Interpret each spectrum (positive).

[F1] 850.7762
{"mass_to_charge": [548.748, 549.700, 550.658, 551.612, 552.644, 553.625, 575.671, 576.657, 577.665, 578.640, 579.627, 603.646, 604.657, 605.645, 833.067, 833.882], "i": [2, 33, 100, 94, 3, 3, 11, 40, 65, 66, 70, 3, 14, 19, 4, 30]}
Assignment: Tentative composition C53H102NO6+. The selected precursor is its M+2 isotope peak. Elutes at 70.6 min.

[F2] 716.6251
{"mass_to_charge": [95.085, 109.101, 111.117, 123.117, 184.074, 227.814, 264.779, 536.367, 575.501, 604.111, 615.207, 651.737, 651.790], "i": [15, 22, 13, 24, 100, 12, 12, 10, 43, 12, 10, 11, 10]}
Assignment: By mass alone: 123.117 C9H15+, 111.117 C8H15+, 109.101 C8H13+, 95.085 C7H11+. Elutes at 71.8 min.

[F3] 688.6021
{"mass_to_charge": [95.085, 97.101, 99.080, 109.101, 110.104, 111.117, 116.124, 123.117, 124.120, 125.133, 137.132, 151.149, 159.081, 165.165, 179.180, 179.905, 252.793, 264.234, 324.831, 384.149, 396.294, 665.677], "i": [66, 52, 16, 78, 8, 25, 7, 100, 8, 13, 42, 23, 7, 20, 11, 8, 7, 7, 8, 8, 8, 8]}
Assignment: Tentative composition C47H78NO2+. (p = 0.51). Elutes at 71.5 min.
Peak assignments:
179.180 C13H23+
165.165 C12H21+
159.081 C11H11O+
151.149 C11H19+
137.132 C10H17+
125.133 C9H17+
123.117 C9H15+
111.117 C8H15+
109.101 C8H13+
99.080 C6H11O+
97.101 C7H13+
95.085 C7H11+

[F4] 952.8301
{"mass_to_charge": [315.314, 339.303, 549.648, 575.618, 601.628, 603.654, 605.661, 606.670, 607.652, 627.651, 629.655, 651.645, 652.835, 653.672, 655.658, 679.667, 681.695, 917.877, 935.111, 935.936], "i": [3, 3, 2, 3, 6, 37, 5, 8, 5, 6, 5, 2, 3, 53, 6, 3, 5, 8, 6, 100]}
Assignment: Ion formula C61H110NO6+; adduct and structure open. A better scan would help confirm this. Some main peaks are unassigned, so the spectrum may be mixed. Elutes at 71.2 min.

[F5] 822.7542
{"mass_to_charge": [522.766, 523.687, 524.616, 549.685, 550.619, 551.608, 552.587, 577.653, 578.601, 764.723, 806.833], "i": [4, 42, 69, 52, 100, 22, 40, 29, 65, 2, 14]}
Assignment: Tentative composition C51H100NO6+. Elutes at 70.5 min.

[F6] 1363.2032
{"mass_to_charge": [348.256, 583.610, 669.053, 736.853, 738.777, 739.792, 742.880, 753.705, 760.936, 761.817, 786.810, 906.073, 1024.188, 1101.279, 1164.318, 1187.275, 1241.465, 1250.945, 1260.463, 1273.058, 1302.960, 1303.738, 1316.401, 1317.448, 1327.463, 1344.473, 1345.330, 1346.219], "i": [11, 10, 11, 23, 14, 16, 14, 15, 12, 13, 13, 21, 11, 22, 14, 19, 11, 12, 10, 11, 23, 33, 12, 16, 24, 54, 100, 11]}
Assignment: Tentative composition C94H156NO4+. Another ion of the same compound would help confirm this. Elutes at 72.2 min.

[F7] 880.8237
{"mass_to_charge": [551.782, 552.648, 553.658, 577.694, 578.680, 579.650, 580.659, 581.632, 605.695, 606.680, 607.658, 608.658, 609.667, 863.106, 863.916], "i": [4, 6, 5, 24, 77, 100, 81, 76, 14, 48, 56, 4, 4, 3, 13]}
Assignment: Tentative composition C55H108NO6+. The selected precursor is its M+2 isotope peak. Elutes at 72.1 min.

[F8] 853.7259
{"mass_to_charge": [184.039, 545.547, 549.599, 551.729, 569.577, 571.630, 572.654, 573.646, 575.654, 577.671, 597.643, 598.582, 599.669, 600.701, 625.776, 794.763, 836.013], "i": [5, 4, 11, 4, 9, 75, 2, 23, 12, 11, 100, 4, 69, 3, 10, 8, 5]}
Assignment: Tentative composition C53H98NaO6+. A better scan would help confirm this. Elutes at 70.8 min.

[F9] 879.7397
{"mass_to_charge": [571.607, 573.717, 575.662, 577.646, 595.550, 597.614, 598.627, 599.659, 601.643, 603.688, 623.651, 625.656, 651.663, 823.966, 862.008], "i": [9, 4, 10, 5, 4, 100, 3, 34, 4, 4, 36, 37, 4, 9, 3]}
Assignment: Ion formula C55H100NaO6+; adduct and structure open. A better scan would help confirm this. Elutes at 70.8 min.

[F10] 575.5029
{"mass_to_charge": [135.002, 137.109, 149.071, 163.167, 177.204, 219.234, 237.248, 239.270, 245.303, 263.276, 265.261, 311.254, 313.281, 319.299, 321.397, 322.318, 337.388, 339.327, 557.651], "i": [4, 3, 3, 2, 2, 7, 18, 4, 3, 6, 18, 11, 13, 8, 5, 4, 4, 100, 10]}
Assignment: Tentative composition C37H67O4+. (p = 0.59). Elutes at 70.8 min.
Peak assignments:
339.327 C22H43O2+
319.299 C22H39O+

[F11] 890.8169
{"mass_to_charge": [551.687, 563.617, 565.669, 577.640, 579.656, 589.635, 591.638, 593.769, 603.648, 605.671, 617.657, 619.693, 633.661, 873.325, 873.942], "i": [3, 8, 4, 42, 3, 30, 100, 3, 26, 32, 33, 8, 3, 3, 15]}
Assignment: Tentative composition C56H108NO6+. A better scan would help confirm this. Elutes at 71.8 min.

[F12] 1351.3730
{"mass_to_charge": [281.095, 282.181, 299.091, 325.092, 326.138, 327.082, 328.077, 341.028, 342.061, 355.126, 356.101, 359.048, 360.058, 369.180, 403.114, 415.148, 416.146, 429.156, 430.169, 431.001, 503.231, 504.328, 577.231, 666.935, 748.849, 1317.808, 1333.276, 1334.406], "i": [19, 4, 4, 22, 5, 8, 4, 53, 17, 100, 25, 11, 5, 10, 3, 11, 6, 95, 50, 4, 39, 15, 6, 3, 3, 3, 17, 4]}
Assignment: Likely siloxane background ion. A better scan would help confirm this. (p = 0.93). Elutes at 70.6 min.

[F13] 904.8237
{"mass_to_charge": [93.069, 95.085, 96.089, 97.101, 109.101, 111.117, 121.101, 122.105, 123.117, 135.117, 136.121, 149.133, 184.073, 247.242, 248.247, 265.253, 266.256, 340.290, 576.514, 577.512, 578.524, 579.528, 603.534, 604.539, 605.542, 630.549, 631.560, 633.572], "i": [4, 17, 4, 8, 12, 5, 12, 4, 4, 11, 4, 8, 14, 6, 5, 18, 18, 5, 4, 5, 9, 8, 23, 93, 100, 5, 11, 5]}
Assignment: Ion formula C57H108NO6+; adduct and structure open. The selected precursor is its M+2 isotope peak. Elutes at 71.5 min.

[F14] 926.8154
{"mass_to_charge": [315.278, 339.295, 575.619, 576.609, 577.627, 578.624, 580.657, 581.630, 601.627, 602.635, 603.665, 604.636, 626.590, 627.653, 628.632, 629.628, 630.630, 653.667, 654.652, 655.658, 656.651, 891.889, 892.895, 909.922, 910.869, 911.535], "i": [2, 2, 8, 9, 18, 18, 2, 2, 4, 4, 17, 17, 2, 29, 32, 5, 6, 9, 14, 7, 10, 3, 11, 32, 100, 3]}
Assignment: Tentative composition C59H108NO6+. Elutes at 71.1 min.

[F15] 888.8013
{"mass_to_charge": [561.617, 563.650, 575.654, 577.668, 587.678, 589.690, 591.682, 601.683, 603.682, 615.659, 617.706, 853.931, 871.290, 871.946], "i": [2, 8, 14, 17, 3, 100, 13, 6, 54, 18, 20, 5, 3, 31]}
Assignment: Tentative composition C56H106NO6+. Elutes at 71.1 min.

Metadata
Organism: Homo sapiens
Instrument: LTQ Orbitrap Velos
Treatment: mock infection (no virus)
Method: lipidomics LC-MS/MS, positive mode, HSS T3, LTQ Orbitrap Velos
Time: 48 h
Material: primary lung fibroblasts
Project: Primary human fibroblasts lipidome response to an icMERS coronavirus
